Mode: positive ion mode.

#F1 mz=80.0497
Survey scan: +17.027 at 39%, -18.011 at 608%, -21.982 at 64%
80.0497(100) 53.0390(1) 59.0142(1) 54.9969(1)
Composition C5H6N+; not identified further. Observed at 306 s. Collision energy 40.

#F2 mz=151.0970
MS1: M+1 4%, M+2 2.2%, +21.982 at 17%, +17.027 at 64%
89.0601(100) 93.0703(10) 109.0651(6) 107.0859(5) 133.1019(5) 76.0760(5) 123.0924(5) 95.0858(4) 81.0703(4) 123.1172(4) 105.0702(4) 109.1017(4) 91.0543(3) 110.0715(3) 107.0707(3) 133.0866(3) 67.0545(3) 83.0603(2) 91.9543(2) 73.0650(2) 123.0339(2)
Tentatively Triethylene glycol, OCCOCCOCCO or a related isomer (C6H14O4, [M+H]+). Observed at 303 s. Collision energy 40.
Ranked candidates for C6H14O4 [M+H]+: Triethylene glycol, OCCOCCOCCO, p=0.46 | something else, p=0.54
Peak assignments: 89.0601 C4H9O2+ (C2H6O2 lost)

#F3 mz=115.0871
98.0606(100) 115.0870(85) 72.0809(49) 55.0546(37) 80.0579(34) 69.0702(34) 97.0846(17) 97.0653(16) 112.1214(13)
Losses from the precursor: NH3 to 98.0606, HNCO to 72.0809. Tentative formulas, best first: C5H11N2O+, score 0.95. If right, neutral C5H10N2O, [M+H]+. Under C5H11N2O+: peaks explained: 98.0606 C5H8NO+, 72.0809 C4H10N+, 55.0546 C4H7+. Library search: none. The spectrum may be mixed. Observed at 302 s. Collision energy 40.

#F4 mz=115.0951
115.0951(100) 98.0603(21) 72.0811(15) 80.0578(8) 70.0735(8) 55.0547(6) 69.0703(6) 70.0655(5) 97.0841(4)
Losses from the precursor: H2O + NH3 to 80.0578, CH3NO to 70.0735. No formula scored well. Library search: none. The spectrum may be mixed. Observed at 302 s. Collision energy 40.

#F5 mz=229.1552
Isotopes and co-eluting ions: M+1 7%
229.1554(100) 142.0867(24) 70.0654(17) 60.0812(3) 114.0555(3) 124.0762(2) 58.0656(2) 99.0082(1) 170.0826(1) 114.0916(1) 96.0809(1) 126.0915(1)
[M]+ of C11H21N2O3, probably Tmap, CC(C(=O)N1CCCC1C(=O)[O-])[N+](C)(C)C. Class: Carboxylic acids and derivatives. Observed at 305 s. Collision energy 40.
Ranked candidates for C11H20N2O3 [M]+: Tmap, CC(C(=O)N1CCCC1C(=O)[O-])[N+](C)(C)C, p=0.70 | something else, p=0.30
Peak assignments: 229.1554 C11H21N2O3+ precursor | 142.0867 C7H12NO2+ (C4H9NO lost) | 124.0762 C7H10NO+ | 114.0555 C5H8NO2+ | 99.0082 C4H3O3+ | 70.0654 C4H8N+ pyrrolinium (proline/pyrrolidine immonium) | 60.0812 C3H10N+ protonated trimethylamine | 58.0656 C3H8N+

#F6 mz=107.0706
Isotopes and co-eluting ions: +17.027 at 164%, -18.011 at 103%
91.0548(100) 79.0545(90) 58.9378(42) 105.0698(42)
Best ion formula, uncertain: C4H11O3+. Much of the strong signal is not assigned to this ion. Observed at 304 s. Collision energy 40.

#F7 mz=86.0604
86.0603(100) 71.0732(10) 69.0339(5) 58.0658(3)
Ion C4H8NO+, likely [M+H]+ of C4H7NO; structure open. The spectrum may be mixed. Observed at 305 s. Collision energy 40.

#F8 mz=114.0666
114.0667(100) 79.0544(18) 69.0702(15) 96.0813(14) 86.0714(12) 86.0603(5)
Composition C4H8N3O+; not identified further. This scan alone may not settle the call. The spectrum may be mixed. Observed at 304 s. Collision energy 40.

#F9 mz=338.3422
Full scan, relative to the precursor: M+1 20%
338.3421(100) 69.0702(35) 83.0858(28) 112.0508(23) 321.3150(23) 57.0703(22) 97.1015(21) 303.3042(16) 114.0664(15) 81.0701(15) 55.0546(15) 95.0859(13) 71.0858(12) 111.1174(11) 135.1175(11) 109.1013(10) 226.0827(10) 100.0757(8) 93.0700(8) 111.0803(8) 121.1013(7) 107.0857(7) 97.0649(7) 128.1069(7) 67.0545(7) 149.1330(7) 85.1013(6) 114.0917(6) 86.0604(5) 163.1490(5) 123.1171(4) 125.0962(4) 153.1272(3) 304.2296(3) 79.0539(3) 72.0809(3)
Likely the lipid FA 22:1 amide (C22H43NO, [M+H]+). Observed at 304 s. Collision energy 40.
Peak assignments: 338.3421 C22H44NO+ precursor | 321.3150 C22H41O+ (NH3 lost) | 163.1490 C12H19+ | 153.1272 C10H17O+ | 149.1330 C11H17+ | 135.1175 C10H15+ | 128.1069 C7H14NO+ | 125.0962 C8H13O+ | 123.1171 C9H15+ | 121.1013 C9H13+ | 114.0917 C6H12NO+ | 111.1174 C8H15+ | 111.0803 C7H11O+ | 109.1013 C8H13+ | 107.0857 C8H11+ | 100.0757 C5H10NO+ | 97.1015 C7H13+ | 97.0649 C6H9O+ | 95.0859 C7H11+ | 93.0700 C7H9+ | 86.0604 C4H8NO+ | 85.1013 C6H13+ | 83.0858 C6H11+ | 81.0701 C6H9+ | 79.0539 C6H7+ | 72.0809 C4H10N+ | 71.0858 C5H11+ | 69.0702 C5H9+ | 67.0545 C5H7+ | 57.0703 C4H9+ | 55.0546 C4H7+

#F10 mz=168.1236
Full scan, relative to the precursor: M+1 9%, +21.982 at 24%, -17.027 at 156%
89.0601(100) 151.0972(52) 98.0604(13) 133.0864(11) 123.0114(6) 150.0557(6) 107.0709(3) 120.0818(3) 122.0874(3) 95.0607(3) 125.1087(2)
Tentatively Triethylene glycol, OCCOCCOCCO or a related isomer (C6H14O4, [M+NH4]+). Observed at 303 s. Collision energy 40.
Ranked candidates for C6H14O4 [M+NH4]+: Triethylene glycol, OCCOCCOCCO, p=0.49 | something else, p=0.51
Peak assignments: 151.0972 C6H15O4+ (NH3 lost) | 133.0864 C6H13O3+ (H2O + NH3 lost) | 89.0601 C4H9O2+ (C2H9NO2 lost)

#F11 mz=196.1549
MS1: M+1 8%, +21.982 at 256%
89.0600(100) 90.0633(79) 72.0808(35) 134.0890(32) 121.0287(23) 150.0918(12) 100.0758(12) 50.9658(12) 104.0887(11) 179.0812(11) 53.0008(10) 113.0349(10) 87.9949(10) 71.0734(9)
No formula scored well. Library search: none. Observed at 306 s. Collision energy 40.

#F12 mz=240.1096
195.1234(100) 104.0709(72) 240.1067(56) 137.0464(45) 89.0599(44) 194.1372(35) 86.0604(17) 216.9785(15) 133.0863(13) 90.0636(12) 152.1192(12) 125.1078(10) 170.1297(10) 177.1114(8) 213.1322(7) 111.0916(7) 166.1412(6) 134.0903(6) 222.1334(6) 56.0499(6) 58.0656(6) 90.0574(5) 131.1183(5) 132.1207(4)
Small ions: 137.0464 C5H5N4O+, 133.0863 C6H13O3+, 125.1078 C7H13N2+, 111.0916 C6H11N2+, 104.0709 C4H10NO2+, 89.0599 C4H9O2+, 86.0604 C4H8NO+, 58.0656 C3H8N+, 56.0499 C3H6N+. No formula scored well. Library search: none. The spectrum may be mixed. Observed at 302 s. Collision energy 40.

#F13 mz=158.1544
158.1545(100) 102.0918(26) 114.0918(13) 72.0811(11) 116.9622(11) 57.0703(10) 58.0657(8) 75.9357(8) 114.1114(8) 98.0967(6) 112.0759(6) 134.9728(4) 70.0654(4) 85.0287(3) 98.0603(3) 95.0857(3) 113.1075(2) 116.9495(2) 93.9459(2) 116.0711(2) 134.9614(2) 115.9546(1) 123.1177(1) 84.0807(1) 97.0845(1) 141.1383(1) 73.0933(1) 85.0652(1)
Ion C9H20NO+, likely [M+H]+ of C9H19NO; structure open. The spectrum may be mixed. Observed at 303 s. Collision energy 40.
Peak assignments: 158.1545 C9H20NO+ precursor | 123.1177 C9H15+ (H2O + NH3 lost) | 114.0918 C6H12NO+ (C3H8 lost) | 102.0918 C5H12NO+ (C4H8 lost) | 98.0967 C6H12N+ (C3H8O lost) | 95.0857 C7H11+ (C2H9NO lost) | 85.0652 C5H9O+ (C4H11N lost) | 84.0807 C5H10N+ (C4H10O lost) | 72.0811 C4H10N+ (C5H10O lost) | 70.0654 C4H8N+ (C5H12O lost) | 58.0657 C3H8N+ | 57.0703 C4H9+

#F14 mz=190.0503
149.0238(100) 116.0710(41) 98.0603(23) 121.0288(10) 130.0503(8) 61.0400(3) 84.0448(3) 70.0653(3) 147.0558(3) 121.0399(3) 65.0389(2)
Best ion formula, uncertain: C10H8NO3+. The spectrum may be mixed. Observed at 305 s. Collision energy 40.
Peak assignments: 149.0238 C8H5O3+ (C2H3N lost) | 121.0288 C7H5O2+ (C3H3NO lost)

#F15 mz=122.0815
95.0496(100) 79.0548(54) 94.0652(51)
Best ion formula, uncertain: C4H12NO3+. The spectrum may be mixed. Observed at 302 s. Collision energy 40.

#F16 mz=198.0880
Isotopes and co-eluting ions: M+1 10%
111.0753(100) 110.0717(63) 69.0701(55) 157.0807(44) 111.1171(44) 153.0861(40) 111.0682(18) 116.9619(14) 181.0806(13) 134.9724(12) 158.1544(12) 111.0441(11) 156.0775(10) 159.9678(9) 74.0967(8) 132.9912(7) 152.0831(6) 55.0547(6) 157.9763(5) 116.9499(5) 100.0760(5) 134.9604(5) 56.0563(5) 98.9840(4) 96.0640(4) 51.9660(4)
Best ion formula, uncertain: C8H12N3O3+. Observed at 305 s. Collision energy 40.

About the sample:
Acquired on: Thermo Q Exactive HF-X Orbitrap
Study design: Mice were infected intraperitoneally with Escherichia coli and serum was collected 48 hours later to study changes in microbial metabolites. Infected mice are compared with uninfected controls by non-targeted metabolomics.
Method: positive ion data-dependent MS/MS
Run type: pooled QC
Sample: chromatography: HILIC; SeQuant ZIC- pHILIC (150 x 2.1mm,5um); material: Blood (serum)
Study: Aromatic Microbial Metabolite Hippuric Acid Potentiates Pro-Inflammatory Responses in Macrophages through TLR-MyD88 Signaling and Lipid Remodeling - Non-targeted metabolomics of C57BL/6 mice infected with Escherichia coli
